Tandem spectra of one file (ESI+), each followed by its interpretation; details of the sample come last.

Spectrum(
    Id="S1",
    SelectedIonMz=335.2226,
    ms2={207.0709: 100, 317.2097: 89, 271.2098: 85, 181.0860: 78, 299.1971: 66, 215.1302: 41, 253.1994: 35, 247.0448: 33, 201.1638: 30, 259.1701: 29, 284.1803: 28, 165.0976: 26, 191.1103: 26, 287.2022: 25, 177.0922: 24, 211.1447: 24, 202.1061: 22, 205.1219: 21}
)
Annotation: Ion formula probably C20H31O4+. tR 15.1 min.

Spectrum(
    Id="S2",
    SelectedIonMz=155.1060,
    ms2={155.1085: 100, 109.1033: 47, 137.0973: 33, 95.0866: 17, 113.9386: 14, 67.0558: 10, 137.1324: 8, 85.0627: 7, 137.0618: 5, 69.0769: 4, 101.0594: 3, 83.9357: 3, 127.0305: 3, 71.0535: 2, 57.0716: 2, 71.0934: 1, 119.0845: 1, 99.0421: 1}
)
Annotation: Composition C9H15O2+; not identified further. This scan alone may not settle the call. tR 15.1 min.

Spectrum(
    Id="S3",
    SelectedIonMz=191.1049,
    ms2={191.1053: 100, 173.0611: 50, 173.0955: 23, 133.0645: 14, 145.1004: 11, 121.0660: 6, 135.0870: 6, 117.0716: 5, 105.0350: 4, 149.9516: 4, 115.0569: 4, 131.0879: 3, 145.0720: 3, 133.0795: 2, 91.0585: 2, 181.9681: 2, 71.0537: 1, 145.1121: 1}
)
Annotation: Composition C10H16NaO2+; not identified further. Another ion of the same compound would help confirm this. tR 15.1 min.

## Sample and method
Mass spectrometer: TripleTOF 5600
Preparation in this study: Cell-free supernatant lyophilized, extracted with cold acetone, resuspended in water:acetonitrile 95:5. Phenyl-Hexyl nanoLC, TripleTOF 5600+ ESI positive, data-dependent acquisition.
Study design: Aspergillus sydowii was grown at optimal (1 M) and saturated (5.13 M) NaCl to study the metabolome under hypersaline stress. Culture supernatants were compared with their matching salt media controls without the fungus.
Run type: pooled QC
Method: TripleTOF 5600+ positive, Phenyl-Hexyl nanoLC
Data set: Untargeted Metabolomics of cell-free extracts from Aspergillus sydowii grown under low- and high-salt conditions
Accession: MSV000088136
